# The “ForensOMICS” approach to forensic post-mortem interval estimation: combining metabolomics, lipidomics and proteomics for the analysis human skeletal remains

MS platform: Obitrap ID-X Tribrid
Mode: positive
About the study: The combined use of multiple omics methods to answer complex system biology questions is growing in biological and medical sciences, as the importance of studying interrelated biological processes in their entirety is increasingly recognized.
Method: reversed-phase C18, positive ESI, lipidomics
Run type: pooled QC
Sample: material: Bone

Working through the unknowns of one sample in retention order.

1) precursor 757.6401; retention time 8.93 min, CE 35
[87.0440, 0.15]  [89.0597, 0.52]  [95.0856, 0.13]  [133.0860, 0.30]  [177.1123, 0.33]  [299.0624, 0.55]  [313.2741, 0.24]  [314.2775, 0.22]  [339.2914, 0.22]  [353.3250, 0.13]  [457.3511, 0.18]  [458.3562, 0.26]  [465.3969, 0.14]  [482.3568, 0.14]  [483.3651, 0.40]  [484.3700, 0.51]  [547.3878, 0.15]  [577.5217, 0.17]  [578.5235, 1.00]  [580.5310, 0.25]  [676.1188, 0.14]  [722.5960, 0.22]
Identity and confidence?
Likely siloxane background ion. A better scan would help confirm this. Confidence 0.92. The spectrum may be mixed.

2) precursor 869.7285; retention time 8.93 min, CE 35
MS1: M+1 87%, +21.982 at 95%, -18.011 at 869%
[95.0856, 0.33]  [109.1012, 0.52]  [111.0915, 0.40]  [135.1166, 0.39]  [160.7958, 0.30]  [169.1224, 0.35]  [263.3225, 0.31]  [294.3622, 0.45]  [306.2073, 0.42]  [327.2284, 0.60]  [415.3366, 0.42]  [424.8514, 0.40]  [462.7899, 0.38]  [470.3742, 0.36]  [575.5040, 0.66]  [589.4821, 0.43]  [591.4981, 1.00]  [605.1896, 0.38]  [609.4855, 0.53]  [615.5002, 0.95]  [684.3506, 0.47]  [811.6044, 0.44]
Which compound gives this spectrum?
Fragments with one fitting formula: 169.1224 C10H17O2+, 135.1166 C10H15+, 111.0915 C6H11N2+, 109.1012 C8H13+, 95.0856 C7H11+. No formula scored well. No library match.

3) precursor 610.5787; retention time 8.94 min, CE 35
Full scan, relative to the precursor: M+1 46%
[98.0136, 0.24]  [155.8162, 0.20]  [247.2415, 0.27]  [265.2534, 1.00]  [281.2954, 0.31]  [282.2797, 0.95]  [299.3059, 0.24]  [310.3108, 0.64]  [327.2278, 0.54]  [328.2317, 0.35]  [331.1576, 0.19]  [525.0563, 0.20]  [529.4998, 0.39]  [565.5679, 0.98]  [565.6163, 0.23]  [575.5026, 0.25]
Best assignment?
Likely the lipid Cer 38:1;O3 (C38H75NO4, [M+H]+).

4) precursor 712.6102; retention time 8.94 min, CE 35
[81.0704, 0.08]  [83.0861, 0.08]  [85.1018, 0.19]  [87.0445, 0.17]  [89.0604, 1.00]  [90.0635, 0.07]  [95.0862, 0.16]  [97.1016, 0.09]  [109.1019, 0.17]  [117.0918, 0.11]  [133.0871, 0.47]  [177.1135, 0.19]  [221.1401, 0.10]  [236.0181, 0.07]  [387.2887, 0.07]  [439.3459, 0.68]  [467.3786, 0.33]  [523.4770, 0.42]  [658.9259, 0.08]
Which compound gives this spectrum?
Composition C42H82NO7+; not identified further. A better scan would help confirm this. The spectrum may be mixed.

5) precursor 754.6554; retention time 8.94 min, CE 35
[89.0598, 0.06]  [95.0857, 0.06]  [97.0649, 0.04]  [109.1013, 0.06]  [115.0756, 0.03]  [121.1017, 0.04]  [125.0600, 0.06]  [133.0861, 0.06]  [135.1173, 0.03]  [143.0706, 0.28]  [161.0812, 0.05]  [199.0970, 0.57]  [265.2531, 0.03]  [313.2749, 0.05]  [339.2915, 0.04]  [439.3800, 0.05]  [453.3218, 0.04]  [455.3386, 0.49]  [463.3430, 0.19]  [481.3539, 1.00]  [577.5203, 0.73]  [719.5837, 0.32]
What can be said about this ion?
Tentative composition C45H88NO7+. Confidence 0.58. The spectrum may be mixed.
Assigned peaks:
  95.0857 C7H11+
  97.0649 C6H9O+
  109.1013 C8H13+
  125.0600 C7H9O2+
  143.0706 C7H11O3+
  161.0812 C7H13O4+
  199.0970 C10H15O4+
  313.2749 C19H37O3+
  439.3800 C27H51O4+
  455.3386 C26H47O6+
  577.5203 C37H69O4+

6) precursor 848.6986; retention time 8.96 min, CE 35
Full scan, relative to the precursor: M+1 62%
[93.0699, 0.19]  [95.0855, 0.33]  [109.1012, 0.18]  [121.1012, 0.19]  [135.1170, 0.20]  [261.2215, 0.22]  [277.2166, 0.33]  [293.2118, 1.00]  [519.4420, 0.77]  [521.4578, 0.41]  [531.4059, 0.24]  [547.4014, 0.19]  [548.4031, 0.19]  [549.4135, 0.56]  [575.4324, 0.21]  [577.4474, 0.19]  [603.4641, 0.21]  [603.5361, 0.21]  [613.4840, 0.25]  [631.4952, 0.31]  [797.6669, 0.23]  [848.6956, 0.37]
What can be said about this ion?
Fragments with one fitting formula: 135.1170 C10H15+, 121.1012 C9H13+, 109.1012 C8H13+, 95.0855 C7H11+, 93.0699 C7H9+. No formula scored well. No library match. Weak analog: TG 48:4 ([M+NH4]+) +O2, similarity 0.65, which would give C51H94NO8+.

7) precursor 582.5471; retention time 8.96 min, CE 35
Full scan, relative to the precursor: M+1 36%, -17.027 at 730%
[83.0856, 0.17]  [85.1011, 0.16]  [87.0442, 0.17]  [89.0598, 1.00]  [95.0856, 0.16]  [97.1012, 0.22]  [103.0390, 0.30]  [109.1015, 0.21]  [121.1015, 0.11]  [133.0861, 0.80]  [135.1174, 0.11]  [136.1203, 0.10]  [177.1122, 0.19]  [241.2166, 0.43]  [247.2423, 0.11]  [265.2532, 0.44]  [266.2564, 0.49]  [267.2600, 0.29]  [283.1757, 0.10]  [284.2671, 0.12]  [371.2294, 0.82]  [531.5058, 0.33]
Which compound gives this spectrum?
Likely formula C36H68O4 ([M+NH4]+, ion C36H72NO4+). Another ion of the same compound would help confirm this. Confidence 0.71.
Assigned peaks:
  83.0856 C6H11+
  85.1011 C6H13+
  87.0442 C4H7O2+
  95.0856 C7H11+
  97.1012 C7H13+
  103.0390 C4H7O3+
  109.1015 C8H13+
  121.1015 C9H13+
  135.1174 C10H15+
  241.2166 C15H29O2+
  247.2423 C18H31+
  265.2532 C18H33O+

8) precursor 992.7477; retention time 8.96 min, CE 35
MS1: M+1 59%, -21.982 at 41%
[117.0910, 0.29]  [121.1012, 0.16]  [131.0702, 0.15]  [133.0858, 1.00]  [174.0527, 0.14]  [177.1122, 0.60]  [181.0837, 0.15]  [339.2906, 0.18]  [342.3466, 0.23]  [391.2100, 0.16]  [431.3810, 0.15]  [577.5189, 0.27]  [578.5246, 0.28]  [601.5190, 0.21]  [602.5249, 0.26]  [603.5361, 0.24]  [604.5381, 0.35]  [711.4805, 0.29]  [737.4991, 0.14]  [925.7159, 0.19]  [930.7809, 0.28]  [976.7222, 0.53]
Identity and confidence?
Fragments with one fitting formula: 131.0702 C6H11O3+, 121.1012 C9H13+, 117.0910 C6H13O2+. No formula scored well. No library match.

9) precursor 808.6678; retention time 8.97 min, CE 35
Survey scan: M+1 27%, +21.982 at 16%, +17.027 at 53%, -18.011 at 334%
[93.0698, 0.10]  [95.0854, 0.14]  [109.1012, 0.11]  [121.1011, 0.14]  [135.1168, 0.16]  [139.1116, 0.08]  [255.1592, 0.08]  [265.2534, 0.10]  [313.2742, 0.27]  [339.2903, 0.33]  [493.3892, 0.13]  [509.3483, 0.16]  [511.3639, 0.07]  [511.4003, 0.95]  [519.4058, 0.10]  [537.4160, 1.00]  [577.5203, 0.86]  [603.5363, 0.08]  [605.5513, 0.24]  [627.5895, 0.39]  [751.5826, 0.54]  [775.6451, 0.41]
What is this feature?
Tentative composition C48H90NO8+.
Assigned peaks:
  93.0698 C7H9+
  95.0854 C7H11+
  109.1012 C8H13+
  121.1011 C9H13+
  135.1168 C10H15+
  139.1116 C9H15O+
  255.1592 C14H23O4+
  265.2534 C18H33O+
  313.2742 C19H37O3+
  339.2903 C21H39O3+
  493.3892 C30H53O5+
  509.3483 C29H49O7+
  511.3639 C29H51O7+
  511.4003 C30H55O6+
  519.4058 C32H55O5+
  537.4160 C32H57O6+
  577.5203 C37H69O4+
  603.5363 C39H71O4+
  605.5513 C39H73O4+

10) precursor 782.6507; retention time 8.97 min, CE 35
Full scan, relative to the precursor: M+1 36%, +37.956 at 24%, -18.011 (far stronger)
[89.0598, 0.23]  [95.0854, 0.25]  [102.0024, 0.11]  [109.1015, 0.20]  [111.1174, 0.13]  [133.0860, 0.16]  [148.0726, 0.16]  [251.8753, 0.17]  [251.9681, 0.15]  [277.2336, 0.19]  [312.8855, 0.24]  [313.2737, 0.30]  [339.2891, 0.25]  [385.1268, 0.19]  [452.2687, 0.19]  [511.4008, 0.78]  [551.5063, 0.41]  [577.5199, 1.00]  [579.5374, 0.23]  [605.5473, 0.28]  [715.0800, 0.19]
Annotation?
Tentative composition C46H88NO8+.
Assigned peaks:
  95.0854 C7H11+
  109.1015 C8H13+
  111.1174 C8H15+
  313.2737 C19H37O3+
  339.2891 C21H39O3+
  511.4008 C30H55O6+
  577.5199 C37H69O4+
  579.5374 C37H71O4+

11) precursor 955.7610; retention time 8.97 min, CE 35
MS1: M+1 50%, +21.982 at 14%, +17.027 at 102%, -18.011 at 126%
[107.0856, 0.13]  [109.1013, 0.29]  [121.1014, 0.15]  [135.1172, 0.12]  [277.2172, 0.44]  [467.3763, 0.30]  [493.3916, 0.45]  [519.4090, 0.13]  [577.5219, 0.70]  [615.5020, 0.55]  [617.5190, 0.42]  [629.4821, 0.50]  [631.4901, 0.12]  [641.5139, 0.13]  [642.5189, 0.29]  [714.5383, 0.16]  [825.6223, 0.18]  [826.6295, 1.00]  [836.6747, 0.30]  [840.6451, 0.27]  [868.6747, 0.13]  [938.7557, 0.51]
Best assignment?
Tentative composition C57H104NaO9+.
Assigned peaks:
  107.0856 C8H11+
  109.1013 C8H13+
  121.1014 C9H13+
  135.1172 C10H15+
  277.2172 C18H29O2+
  577.5219 C37H69O4+
  631.4901 C37H68NaO6+
  642.5189 C39H71NaO5+•
  714.5383 C42H75NaO7+•
  825.6223 C49H86NaO8+
  826.6295 C49H87NaO8+•
  840.6451 C50H89NaO8+•
  868.6747 C52H93NaO8+•
  938.7557 C57H103NaO8+•

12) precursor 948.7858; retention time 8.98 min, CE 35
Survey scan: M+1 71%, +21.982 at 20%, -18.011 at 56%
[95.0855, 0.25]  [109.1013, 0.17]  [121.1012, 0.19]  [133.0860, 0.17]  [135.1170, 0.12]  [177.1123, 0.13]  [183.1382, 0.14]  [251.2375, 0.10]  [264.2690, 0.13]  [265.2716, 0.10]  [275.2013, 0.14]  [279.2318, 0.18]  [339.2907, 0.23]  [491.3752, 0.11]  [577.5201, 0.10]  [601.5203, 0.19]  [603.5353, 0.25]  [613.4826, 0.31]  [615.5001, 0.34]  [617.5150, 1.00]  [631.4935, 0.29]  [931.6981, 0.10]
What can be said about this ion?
Fragments with one fitting formula: 135.1170 C10H15+, 121.1012 C9H13+, 109.1013 C8H13+, 95.0855 C7H11+. No formula scored well. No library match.

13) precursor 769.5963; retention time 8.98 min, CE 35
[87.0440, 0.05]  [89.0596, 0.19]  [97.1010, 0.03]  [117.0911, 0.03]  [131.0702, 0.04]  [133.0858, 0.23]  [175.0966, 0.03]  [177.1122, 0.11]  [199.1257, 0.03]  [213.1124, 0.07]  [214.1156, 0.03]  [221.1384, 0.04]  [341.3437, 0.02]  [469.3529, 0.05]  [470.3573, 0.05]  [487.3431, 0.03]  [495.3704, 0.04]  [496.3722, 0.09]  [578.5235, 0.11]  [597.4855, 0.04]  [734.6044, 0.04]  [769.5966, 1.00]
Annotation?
Tentative composition C46H82NaO7+. The spectrum may be mixed.
Assigned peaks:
  87.0440 C4H7O2+
  97.1010 C7H13+
  117.0911 C6H13O2+
  131.0702 C6H11O3+
  175.0966 C8H15O4+
  213.1124 C11H17O4+
  469.3529 C27H49O6+
  487.3431 C30H47O5+
  495.3704 C29H51O6+
  769.5966 precursor

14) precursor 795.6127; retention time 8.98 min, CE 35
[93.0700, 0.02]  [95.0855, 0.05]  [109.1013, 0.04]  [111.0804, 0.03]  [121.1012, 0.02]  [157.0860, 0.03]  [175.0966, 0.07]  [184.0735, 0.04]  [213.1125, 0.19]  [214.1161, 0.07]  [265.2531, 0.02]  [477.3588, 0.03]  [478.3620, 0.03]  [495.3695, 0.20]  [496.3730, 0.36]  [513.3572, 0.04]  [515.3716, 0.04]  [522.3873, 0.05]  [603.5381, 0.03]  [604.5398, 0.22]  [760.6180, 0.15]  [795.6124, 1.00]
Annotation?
Tentative composition C48H84NaO7+. The spectrum may be mixed.
Assigned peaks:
  93.0700 C7H9+
  95.0855 C7H11+
  109.1013 C8H13+
  111.0804 C7H11O+
  121.1012 C9H13+
  157.0860 C8H13O3+
  175.0966 C8H15O4+
  213.1125 C11H17O4+
  265.2531 C18H33O+
  477.3588 C29H49O5+
  495.3695 C29H51O6+
  795.6124 precursor

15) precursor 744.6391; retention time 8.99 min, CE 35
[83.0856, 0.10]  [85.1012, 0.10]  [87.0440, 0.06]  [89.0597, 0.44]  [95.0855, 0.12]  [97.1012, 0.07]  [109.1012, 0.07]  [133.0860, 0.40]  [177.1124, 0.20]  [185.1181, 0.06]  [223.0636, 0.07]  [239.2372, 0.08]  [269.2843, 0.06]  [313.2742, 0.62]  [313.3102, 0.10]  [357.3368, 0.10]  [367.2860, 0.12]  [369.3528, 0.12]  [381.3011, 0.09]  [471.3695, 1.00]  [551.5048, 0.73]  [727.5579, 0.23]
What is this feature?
[M+NH4]+ of C43H82O8; a weak lead is CCCCCCCCCCCCCCCC(=O)OC(CO)COCC(COC(=O)CCCC)OC(=O)CCCCCCCCCCCCCCC or something close to it. A better scan would help confirm this. Confidence 0.51. The spectrum may be mixed.
Assigned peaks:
  83.0856 C6H11+
  85.1012 C6H13+
  87.0440 C4H7O2+
  95.0855 C7H11+
  97.1012 C7H13+
  109.1012 C8H13+
  185.1181 C10H17O3+
  239.2372 C16H31O+
  269.2843 C18H37O+
  313.2742 C19H37O3+
  313.3102 C20H41O2+
  357.3368 C22H45O3+
  367.2860 C22H39O4+
  369.3528 C27H45+
  381.3011 C23H41O4+
  471.3695 C27H51O6+
  551.5048 C35H67O4+
